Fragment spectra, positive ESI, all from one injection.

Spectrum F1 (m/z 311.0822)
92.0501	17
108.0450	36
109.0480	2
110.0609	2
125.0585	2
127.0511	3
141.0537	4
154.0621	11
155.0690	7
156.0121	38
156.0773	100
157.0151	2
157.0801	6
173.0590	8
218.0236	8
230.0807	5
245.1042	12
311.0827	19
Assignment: [M+H]+ of C12H14N4O4S, probably Sulfadimethoxine, COc1cc(NS(=O)(=O)c2ccc(N)cc2)nc(OC)n1. Likely class: Benzene and substituted derivatives. Confidence 0.79. Observed at 261 s.
Peaks:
- m/z 92.0501 C6H6N+
- m/z 108.0450 C6H6NO+
- m/z 154.0621 C6H8N3O2+ (loss of C6H7NO2S)
- m/z 156.0121 C6H6NO2S+ (loss of C6H9N3O2)
- m/z 156.0773 C6H10N3O2+ (loss of C6H5NO2S)
- m/z 218.0236 C6H8N3O4S+ (loss of C6H7N)
- m/z 245.1042 C12H13N4O2+ (loss of H2O2S)
- m/z 311.0827 C12H15N4O4S+ precursor
Chance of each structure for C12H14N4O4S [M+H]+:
- 0.79 Sulfadimethoxine, COc1cc(NS(=O)(=O)c2ccc(N)cc2)nc(OC)n1
- 0.09 sulphamoprine, COc1cc(OC)nc(NS(=O)(=O)c2ccc(N)cc2)n1
- 0.05 Sulfadoxine, COc1ncnc(NS(=O)(=O)c2ccc(N)cc2)c1OC
- 0.07 other

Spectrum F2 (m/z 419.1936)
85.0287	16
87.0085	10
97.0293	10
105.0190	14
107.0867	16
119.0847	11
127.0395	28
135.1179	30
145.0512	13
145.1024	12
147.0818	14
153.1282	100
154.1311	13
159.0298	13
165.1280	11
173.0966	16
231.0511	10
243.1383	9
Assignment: Ion C19H31O10+, likely [M+H]+ of C19H30O10; structure open. Confidence 0.72. Observed at 265 s.
Peaks:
- m/z 85.0287 C4H5O2+
- m/z 87.0085 C3H3O3+
- m/z 97.0293 C5H5O2+
- m/z 105.0190 C3H5O4+
- m/z 107.0867 C8H11+
- m/z 127.0395 C6H7O3+
- m/z 135.1179 C10H15+
- m/z 145.0512 C6H9O4+
- m/z 145.1024 C11H13+
- m/z 147.0818 C10H11O+
- m/z 153.1282 C10H17O+
- m/z 159.0298 C6H7O5+
- m/z 165.1280 C11H17O+
- m/z 173.0966 C12H13O+
- m/z 231.0511 C9H11O7+ (loss of C10H20O3)
- m/z 243.1383 C16H19O2+ (loss of C3H12O8)
Chance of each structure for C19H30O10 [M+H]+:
- 0.13 CC(C)C1=CC(OC2OC(COC(=O)CC(=O)O)C(O)C(O)C2O)C(C)(O)CC1
- 0.05 CC(C)C1=C(OC2OC(COC(=O)CC(=O)O)C(O)C(O)C2O)CC(C)(O)CC1
- 0.82 other

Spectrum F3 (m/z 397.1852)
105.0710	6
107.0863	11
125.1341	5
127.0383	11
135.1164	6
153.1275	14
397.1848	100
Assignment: Ion formula probably C18H30NaO8+. This scan alone may not settle the call. Confidence 0.69. Observed at 268 s.
Peaks:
- m/z 105.0710 C8H9+
- m/z 107.0863 C8H11+
- m/z 125.1341 C9H17+
- m/z 135.1164 C10H15+
- m/z 153.1275 C10H17O+
- m/z 397.1848 C18H30NaO8+ precursor

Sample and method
Source given for the study: food metagenome
Mass spectrometer: maXis
Preparation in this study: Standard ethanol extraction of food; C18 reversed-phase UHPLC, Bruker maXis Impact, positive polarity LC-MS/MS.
Sample: extract: ethanol; material: Pepper_hot_chili_raw; method: C18 RP-UHPLC, maXis Impact, positive LC-MS/MS
Data set: GFOP - Food - Plate13 complex
